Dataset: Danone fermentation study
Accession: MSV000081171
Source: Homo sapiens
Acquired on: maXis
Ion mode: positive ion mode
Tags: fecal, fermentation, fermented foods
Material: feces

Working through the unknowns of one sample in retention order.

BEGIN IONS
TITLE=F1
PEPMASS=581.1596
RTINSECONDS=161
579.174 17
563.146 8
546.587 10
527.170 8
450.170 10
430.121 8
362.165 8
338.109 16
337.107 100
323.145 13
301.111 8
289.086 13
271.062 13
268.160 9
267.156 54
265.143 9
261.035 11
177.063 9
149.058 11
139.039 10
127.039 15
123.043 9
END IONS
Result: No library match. No confident formula. Small ions: 139.039 C7H7O3+, 127.039 C6H7O3+.

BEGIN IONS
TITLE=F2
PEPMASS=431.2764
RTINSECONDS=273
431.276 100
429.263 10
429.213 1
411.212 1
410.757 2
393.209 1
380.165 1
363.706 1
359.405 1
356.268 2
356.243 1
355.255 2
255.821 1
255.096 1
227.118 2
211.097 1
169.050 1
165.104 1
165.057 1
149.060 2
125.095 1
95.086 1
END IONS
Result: Ion formula probably C24H40NaO5+.

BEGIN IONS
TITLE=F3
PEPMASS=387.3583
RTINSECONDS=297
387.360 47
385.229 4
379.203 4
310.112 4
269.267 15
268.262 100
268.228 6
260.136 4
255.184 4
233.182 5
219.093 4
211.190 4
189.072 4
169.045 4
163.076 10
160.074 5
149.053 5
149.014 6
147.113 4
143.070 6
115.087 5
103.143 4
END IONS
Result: Ion formula probably C22H47N2O3+. A better scan would help confirm this.

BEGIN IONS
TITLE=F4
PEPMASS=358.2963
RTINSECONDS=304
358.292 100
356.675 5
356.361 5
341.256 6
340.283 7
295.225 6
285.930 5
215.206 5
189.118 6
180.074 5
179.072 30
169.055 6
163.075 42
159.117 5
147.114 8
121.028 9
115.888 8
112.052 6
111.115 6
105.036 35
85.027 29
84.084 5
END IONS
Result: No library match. No confident formula.

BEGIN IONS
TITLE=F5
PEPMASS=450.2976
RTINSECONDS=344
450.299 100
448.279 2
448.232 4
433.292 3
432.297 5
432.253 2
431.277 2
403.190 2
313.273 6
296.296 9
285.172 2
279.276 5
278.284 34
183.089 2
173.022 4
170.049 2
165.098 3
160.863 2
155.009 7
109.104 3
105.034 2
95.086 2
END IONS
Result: Ion formula probably C22H45NO6P+. Class: Glycerophospholipids. Confidence 0.83.
Peak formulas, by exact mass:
  450.299 C22H45NO6P+ precursor
  313.273 C19H37O3+
  278.284 C19H36N+
  173.022 C3H10O6P+
  105.034 C7H5O+
  95.086 C7H11+

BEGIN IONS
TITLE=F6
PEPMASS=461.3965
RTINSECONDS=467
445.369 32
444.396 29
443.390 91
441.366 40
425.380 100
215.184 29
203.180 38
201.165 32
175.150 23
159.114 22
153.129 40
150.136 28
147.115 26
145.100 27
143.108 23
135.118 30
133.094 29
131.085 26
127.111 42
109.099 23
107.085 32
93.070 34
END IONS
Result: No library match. No confident formula. Small ions: 131.085 C10H11+, 127.111 C8H15O+.

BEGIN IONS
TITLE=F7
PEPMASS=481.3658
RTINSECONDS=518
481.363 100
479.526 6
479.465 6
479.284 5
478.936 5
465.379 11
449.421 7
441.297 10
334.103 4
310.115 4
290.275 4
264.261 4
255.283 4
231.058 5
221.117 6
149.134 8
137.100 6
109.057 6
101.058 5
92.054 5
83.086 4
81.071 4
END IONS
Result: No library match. No confident formula. Small ions: 83.086 C6H11+.

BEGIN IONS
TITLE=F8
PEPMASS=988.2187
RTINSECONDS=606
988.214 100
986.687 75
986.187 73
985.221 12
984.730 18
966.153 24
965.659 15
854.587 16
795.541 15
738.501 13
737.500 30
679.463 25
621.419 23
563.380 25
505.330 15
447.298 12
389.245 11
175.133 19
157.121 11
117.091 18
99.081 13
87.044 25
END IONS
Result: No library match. No confident formula. Small ions: 117.091 C6H13O2+, 99.081 C6H11O+, 87.044 C4H7O2+.

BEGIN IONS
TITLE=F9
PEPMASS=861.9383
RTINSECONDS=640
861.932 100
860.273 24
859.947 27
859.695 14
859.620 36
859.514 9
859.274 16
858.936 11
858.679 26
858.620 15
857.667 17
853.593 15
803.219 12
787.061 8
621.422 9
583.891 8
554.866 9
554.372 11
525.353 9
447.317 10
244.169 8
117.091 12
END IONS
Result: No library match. No confident formula. Small ions: 117.091 C6H13O2+.
